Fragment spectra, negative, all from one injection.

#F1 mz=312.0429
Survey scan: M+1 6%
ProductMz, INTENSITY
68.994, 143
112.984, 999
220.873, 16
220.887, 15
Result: Reads as inorganic or metal-containing ion. (p = 0.65). Retention 1318 s. Energy setting: 30.

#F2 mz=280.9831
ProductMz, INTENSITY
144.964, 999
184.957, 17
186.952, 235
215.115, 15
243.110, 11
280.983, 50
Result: Reads as inorganic or metal-containing ion. (p = 0.80) The spectrum may be mixed. Retention 1316 s. Energy setting: 30.

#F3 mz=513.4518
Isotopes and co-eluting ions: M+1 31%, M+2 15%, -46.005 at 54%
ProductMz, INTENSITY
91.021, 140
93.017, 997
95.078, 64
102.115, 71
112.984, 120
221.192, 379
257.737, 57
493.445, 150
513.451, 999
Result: Ion formula C31H61O5-; adduct and structure open. This ion alone may not settle the call. Some main peaks are unassigned, so the spectrum may be mixed. Retention 1310 s. Energy setting: 30.

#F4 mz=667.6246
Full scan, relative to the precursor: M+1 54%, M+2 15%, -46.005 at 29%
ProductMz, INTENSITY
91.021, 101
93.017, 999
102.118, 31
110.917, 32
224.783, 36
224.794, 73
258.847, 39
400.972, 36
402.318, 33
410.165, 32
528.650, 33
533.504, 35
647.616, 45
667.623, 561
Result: Ion formula probably C42H83O5-. This ion alone may not settle the call. Some main peaks are unassigned, so the spectrum may be mixed. Retention 1314 s. Energy setting: 30.

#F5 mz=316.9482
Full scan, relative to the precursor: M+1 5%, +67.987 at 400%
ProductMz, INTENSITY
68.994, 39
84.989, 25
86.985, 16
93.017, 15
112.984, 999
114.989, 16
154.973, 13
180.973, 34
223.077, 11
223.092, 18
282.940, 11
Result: Reads as inorganic or metal-containing ion. (p = 0.80). Retention 1318 s. Energy setting: 30.

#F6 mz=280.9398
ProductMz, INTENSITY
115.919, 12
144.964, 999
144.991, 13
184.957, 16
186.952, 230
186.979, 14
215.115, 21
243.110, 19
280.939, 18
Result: Reads as inorganic or metal-containing ion. (p = 0.80). Retention 1318 s. Energy setting: 30.

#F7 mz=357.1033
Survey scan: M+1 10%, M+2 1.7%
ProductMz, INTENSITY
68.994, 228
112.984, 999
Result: Ion formula probably C11H18N4NaO8-. This ion alone may not settle the call. (p = 0.53). Retention 1316 s. Energy setting: 30.
Peak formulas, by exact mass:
- 112.984 = C2H2NaO4-

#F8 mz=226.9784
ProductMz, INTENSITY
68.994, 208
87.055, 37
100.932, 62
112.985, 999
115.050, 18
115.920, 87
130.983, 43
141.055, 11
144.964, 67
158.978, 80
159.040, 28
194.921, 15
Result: Reads as inorganic or metal-containing ion. (p = 0.80). Retention 1318 s. Energy setting: 30.

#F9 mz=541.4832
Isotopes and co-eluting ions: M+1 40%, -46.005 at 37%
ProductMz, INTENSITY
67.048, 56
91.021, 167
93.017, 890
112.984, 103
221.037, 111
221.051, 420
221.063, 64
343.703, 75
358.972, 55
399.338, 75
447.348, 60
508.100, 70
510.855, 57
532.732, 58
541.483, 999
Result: Ion formula probably C33H65O5-. This ion alone may not settle the call. Some main peaks are unassigned, so the spectrum may be mixed. Retention 1305 s. Energy setting: 30.

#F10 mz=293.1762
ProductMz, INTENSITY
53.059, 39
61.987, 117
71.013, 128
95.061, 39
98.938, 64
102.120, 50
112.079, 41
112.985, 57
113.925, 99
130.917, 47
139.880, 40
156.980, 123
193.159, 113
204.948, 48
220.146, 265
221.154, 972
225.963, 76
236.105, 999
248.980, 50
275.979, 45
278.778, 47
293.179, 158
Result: Ion formula C17H25O4-; adduct and structure open. This scan alone may not settle the call. (p = 0.97). Retention 1320 s. Energy setting: 30.
Peak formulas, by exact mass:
- 293.179 = precursor
- 236.105 = C13H16O4-•
- 221.154 = C14H21O2-
- 220.146 = C14H20O2-•
- 193.159 = C13H21O-

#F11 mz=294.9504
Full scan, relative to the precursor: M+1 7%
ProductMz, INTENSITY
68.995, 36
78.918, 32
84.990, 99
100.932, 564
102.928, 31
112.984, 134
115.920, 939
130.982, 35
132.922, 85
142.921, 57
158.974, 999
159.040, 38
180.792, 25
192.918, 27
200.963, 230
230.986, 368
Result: Reads as inorganic or metal-containing ion. (p = 0.80). Retention 1317 s. Energy setting: 30.

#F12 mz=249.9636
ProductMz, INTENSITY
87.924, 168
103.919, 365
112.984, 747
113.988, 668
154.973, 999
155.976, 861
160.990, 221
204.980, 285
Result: Reads as inorganic or metal-containing ion. (p = 0.80) The spectrum may be mixed. Retention 1294 s. Energy setting: 30.

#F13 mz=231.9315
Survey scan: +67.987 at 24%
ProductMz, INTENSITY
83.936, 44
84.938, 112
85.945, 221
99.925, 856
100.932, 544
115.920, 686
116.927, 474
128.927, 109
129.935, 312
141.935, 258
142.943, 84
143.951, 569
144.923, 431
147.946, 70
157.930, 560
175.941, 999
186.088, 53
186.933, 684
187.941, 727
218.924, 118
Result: Reads as inorganic or metal-containing ion. (p = 0.80). Retention 1286 s. Energy setting: 30.

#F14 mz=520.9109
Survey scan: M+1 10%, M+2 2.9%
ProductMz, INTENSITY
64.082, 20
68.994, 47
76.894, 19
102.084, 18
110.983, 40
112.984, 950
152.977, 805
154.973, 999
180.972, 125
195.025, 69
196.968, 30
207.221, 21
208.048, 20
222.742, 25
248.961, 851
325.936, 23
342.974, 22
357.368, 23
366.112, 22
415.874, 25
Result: Reads as inorganic or metal-containing ion. (p = 0.80). Retention 1317 s. Energy setting: 30.

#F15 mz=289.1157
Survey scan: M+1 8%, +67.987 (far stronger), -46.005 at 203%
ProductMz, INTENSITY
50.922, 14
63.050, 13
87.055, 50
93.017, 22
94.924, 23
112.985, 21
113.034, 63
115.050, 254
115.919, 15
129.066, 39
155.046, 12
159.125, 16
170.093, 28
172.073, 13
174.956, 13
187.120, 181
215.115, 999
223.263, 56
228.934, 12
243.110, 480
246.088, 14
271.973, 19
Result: Ion formula probably C10H17N4O6-. Class: Carboxylic acids and derivatives. (p = 0.72). Retention 1318 s. Energy setting: 30.
Peak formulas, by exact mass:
- 243.110 = C9H15N4O4-
- 215.115 = C8H15N4O3-
- 187.120 = C7H15N4O2-
- 115.050 = C4H7N2O2-
- 87.055 = C3H7N2O-

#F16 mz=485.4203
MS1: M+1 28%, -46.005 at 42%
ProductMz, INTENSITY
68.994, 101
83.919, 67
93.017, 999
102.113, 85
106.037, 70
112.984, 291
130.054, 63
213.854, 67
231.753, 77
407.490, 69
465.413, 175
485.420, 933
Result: Ion formula probably C29H57O5-. This ion alone may not settle the call. Some main peaks are unassigned, so the spectrum may be mixed. Retention 1305 s. Energy setting: 30.

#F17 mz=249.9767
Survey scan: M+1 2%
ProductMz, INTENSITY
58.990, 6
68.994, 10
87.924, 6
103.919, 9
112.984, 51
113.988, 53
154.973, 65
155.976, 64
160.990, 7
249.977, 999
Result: Reads as inorganic or metal-containing ion. (p = 0.80). Retention 1318 s. Energy setting: 30.

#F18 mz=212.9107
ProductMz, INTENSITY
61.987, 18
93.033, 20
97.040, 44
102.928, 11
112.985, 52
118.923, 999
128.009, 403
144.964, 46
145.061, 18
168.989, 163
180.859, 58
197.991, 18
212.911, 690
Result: Reads as inorganic or metal-containing ion. (p = 0.80). Retention 1317 s. Energy setting: 30.

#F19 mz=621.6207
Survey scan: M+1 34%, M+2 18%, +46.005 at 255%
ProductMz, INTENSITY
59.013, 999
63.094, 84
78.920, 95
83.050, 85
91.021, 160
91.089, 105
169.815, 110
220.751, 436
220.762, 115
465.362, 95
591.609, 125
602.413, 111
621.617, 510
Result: Precursor loses CH2O to 591.609. Formula: undetermined. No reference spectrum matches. Retention 1314 s. Energy setting: 30.

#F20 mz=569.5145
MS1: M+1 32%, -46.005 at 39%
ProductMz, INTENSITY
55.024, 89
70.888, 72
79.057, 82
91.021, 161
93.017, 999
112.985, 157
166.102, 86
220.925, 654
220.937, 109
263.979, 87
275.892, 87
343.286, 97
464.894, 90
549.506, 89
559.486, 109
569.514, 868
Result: Ion formula C35H69O5-; adduct and structure open. This ion alone may not settle the call. Some main peaks are unassigned, so the spectrum may be mixed. Retention 1307 s. Energy setting: 30.

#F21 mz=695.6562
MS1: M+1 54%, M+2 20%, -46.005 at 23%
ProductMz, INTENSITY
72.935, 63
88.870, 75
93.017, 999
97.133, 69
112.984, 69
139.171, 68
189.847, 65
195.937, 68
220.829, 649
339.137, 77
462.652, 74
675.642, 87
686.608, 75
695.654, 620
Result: Reads as inorganic or metal-containing ion. (p = 0.65). Retention 1302 s. Energy setting: 30.

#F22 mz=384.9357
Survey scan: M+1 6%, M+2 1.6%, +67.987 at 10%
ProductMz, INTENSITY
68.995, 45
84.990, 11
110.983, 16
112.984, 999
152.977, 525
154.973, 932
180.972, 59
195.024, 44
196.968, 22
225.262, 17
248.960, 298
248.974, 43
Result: Reads as inorganic or metal-containing ion. (p = 0.80). Retention 1320 s. Energy setting: 30.

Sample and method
MS platform: Thermo Q Exactive HF-X Orbitrap
Run details: method: reversed phase C30, polarity switching; run type: pooled QC; sec fraction: QC Pool; sample source: Plasma VLDL Fraction; chromatography: Reversed phase; Thermo Accucore C30 (150 x 2.1 mm, 2.6 µm); material: Blood (plasma)
Title: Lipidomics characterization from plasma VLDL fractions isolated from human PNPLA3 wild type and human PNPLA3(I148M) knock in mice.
